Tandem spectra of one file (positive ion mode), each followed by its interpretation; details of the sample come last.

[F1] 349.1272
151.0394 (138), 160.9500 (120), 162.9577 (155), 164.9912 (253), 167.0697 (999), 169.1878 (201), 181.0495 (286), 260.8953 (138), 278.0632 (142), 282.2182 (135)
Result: Ion formula C18H21O7+; adduct and structure open. This scan alone may not settle the call. Much of the strong signal is not assigned to this ion. It comes off at 9.8 min.

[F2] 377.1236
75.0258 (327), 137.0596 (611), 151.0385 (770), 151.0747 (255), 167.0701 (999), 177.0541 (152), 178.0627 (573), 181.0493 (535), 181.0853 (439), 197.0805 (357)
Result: C19H21O8+; most likely C19H20O8 as [M+H]+. No structure assigned. It comes off at 9.8 min.
Chance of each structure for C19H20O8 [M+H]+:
- COc1cc(OC)c2c(c1)OC(c1ccc(OCC(=O)O)c(O)c1)C(O)C2 (0.19)
- COC(=O)CC(c1cc(OC)c(O)c(OC)c1)c1cc2c(cc1O)OCO2 (0.04)
- something else (0.77)
Assigned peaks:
- m/z 137.0596 C8H9O2+
- m/z 151.0385 C8H7O3+
- m/z 151.0747 C9H11O2+
- m/z 167.0701 C9H11O3+
- m/z 177.0541 C10H9O3+
- m/z 178.0627 C10H10O3+•
- m/z 181.0493 C9H9O4+
- m/z 181.0853 C10H13O3+
- m/z 197.0805 C10H13O4+

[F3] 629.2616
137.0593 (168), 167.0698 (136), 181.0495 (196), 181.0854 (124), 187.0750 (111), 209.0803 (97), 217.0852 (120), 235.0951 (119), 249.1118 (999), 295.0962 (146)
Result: Formula candidates: C26H45O17+ 0.19; C33H41O12+ 0.09. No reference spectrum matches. It comes off at 9.8 min.

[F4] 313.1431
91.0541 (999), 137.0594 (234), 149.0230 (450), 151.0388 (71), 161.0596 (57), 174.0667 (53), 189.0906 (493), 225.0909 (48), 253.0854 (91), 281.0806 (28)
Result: C19H21O4+; most likely C19H20O4 as [M+H]+. No structure assigned. This scan alone may not settle the call. It comes off at 9.9 min.
Assigned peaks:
- m/z 91.0541 C7H7+
- m/z 137.0594 C8H9O2+
- m/z 149.0230 C8H5O3+
- m/z 151.0388 C8H7O3+
- m/z 161.0596 C10H9O2+
- m/z 189.0906 C12H13O2+
- m/z 225.0909 C15H13O2+ (loss of C4H8O2)
- m/z 253.0854 C16H13O3+ (loss of C3H8O)

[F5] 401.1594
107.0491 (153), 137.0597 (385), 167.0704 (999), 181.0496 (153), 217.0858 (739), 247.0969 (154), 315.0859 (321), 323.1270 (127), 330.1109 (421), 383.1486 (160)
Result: Ion formula C22H25O7+; adduct and structure open. It comes off at 9.7 min.
Chance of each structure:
- syringaresinol, COc1cc(C2OCC3C(c4cc(OC)c(O)c(OC)c4)OCC23)cc(OC)c1O as [M+H-H2O]+ (0.30)
- C=C1C(=C)C(c2cc(OC)c(O)c(OC)c2)OC1c1cc(OC)c(O)c(OC)c1 as [M+H]+ (0.06)
- COc1cc(C2OCC3C2COC3(OC)c2cc(OC)c(O)c(OC)c2)ccc1O as [M+H-H2O]+ (0.03)
- something else (0.61)
Assigned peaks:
- m/z 107.0491 C7H7O+
- m/z 137.0597 C8H9O2+
- m/z 167.0704 C9H11O3+
- m/z 181.0496 C9H9O4+
- m/z 217.0858 C13H13O3+
- m/z 247.0969 C14H15O4+
- m/z 315.0859 C17H15O6+ (loss of C5H10O)
- m/z 323.1270 C20H19O4+ (loss of C2H6O3)
- m/z 330.1109 C18H18O6+•
- m/z 383.1486 C22H23O6+ (loss of H2O)

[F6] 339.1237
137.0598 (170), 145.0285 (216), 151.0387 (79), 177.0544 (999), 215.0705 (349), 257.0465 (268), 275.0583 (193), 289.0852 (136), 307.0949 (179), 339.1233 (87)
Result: Tentative composition C20H19O5+. This scan alone may not settle the call. It comes off at 9.9 min.
Assigned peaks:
- m/z 137.0598 C8H9O2+
- m/z 145.0285 C9H5O2+
- m/z 151.0387 C8H7O3+
- m/z 177.0544 C10H9O3+
- m/z 215.0705 C13H11O3+
- m/z 289.0852 C19H13O3+ (loss of CH6O2)
- m/z 307.0949 C19H15O4+ (loss of CH4O)
- m/z 339.1233 precursor

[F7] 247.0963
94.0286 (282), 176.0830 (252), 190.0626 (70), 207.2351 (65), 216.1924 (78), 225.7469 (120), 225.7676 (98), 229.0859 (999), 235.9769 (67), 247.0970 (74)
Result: Tentative composition C14H15O4+. It comes off at 9.7 min.
Assigned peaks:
- m/z 176.0830 C11H12O2+•
- m/z 229.0859 C14H13O3+ (loss of H2O)
- m/z 247.0970 precursor

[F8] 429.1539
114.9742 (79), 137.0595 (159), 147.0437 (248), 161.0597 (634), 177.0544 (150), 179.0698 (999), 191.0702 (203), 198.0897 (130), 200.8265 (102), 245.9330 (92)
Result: Tentative composition C23H25O8+. It comes off at 9.8 min.
Assigned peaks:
- m/z 137.0595 C8H9O2+
- m/z 147.0437 C9H7O2+
- m/z 161.0597 C10H9O2+
- m/z 177.0544 C10H9O3+
- m/z 179.0698 C10H11O3+
- m/z 191.0702 C11H11O3+

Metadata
Organisms in the study include: Aspergillaceae sp., Meruliaceae sp.
MS platform: Q Exactive Plus
Study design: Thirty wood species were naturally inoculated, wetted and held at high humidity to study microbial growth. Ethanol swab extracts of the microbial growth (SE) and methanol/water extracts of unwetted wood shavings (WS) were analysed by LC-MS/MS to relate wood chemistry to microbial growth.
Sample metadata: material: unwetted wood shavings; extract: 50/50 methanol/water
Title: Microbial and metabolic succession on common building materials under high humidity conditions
